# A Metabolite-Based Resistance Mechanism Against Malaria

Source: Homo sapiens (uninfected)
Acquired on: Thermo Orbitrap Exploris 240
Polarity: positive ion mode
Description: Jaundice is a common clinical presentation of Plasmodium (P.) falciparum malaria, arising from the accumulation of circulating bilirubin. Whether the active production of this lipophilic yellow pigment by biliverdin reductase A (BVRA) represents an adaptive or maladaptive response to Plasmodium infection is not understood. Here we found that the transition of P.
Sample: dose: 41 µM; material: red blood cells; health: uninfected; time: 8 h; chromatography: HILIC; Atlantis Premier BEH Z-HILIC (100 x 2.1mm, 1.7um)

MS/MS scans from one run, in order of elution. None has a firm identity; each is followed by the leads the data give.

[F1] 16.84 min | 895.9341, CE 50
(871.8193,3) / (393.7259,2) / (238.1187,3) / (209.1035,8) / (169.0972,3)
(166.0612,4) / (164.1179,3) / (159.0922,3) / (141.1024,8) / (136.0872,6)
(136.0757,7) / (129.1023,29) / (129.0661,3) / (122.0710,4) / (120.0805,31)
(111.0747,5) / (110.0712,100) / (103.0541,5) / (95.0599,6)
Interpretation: Low-mass fragments fit 141.1024 C7H13N2O+, 136.0872 C7H10N3+, 136.0757 C8H10NO+, 129.1023 C6H13N2O+, 120.0805 C8H10N+, 110.0712 C5H8N3+, 95.0599 C5H7N2+. The spectrum may be mixed.

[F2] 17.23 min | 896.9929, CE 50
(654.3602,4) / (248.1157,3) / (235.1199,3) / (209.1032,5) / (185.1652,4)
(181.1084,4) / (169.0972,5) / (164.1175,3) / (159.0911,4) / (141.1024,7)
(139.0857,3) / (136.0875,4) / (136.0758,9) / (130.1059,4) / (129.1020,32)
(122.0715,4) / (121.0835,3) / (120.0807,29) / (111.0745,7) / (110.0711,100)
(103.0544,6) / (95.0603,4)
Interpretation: Low-mass fragments fit 141.1024 C7H13N2O+, 136.0758 C8H10NO+, 129.1020 C6H13N2O+, 120.0807 C8H10N+, 110.0711 C5H8N3+, 103.0544 C8H7+. The spectrum may be mixed.

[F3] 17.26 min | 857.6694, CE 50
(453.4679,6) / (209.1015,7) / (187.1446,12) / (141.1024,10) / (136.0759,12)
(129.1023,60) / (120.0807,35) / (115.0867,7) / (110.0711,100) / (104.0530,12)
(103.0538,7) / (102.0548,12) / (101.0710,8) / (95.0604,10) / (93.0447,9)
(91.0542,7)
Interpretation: Low-mass fragments fit 141.1024 C7H13N2O+, 136.0759 C8H10NO+, 129.1023 C6H13N2O+, 120.0807 C8H10N+, 115.0867 C5H11N2O+, 110.0711 C5H8N3+, 103.0538 C8H7+, 102.0548 C4H8NO2+, 101.0710 C4H9N2O+, 95.0604 C5H7N2+, 93.0447 C5H5N2+, 91.0542 C7H7+. The spectrum may be mixed.

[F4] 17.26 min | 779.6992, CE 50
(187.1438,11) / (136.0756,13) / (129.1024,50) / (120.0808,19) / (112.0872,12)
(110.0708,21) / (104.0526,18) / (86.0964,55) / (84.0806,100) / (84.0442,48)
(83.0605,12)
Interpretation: Low-mass fragments fit 136.0756 C8H10NO+, 129.1024 C6H13N2O+, 120.0808 C8H10N+, 112.0872 C5H10N3+, 110.0708 C5H8N3+, 86.0964 C5H12N+, 84.0806 C5H10N+, 84.0442 C4H6NO+, 83.0605 C4H7N2+. The spectrum may be mixed.

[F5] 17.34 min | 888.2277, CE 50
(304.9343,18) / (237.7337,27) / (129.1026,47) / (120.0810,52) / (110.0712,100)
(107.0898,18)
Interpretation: Low-mass fragments fit 129.1026 C6H13N2O+, 120.0810 C8H10N+, 110.0712 C5H8N3+.

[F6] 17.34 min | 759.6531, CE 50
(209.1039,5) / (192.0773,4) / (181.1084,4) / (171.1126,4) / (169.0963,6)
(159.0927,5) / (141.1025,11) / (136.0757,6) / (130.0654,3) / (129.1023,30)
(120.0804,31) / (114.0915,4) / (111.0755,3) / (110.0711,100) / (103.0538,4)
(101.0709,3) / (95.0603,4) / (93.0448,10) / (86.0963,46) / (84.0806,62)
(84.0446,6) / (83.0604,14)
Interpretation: Low-mass fragments fit 141.1025 C7H13N2O+, 136.0757 C8H10NO+, 129.1023 C6H13N2O+, 120.0804 C8H10N+, 110.0711 C5H8N3+, 93.0448 C5H5N2+, 86.0963 C5H12N+, 84.0806 C5H10N+, 84.0446 C4H6NO+, 83.0604 C4H7N2+. The spectrum may be mixed.

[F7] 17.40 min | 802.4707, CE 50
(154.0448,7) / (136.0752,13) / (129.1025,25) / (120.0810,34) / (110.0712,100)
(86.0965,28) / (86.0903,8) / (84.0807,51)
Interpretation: Low-mass fragments fit 136.0752 C8H10NO+, 129.1025 C6H13N2O+, 120.0810 C8H10N+, 110.0712 C5H8N3+, 86.0965 C5H12N+, 84.0807 C5H10N+. The spectrum may be mixed.

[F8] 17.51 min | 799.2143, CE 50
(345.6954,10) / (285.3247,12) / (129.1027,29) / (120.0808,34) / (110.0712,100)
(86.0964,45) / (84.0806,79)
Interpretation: Low-mass fragments fit 120.0808 C8H10N+, 110.0712 C5H8N3+, 86.0964 C5H12N+, 84.0806 C5H10N+. The spectrum may be mixed.

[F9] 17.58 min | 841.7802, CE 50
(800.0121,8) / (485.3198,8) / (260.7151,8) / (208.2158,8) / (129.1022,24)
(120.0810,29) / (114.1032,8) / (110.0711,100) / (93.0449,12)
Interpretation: Low-mass fragments fit 129.1022 C6H13N2O+, 120.0810 C8H10N+, 110.0711 C5H8N3+, 93.0449 C5H5N2+. The spectrum may be mixed.

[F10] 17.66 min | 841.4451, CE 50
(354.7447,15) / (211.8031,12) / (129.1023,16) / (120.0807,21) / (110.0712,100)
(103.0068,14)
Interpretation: Low-mass fragments fit 129.1023 C6H13N2O+, 120.0807 C8H10N+, 110.0712 C5H8N3+.
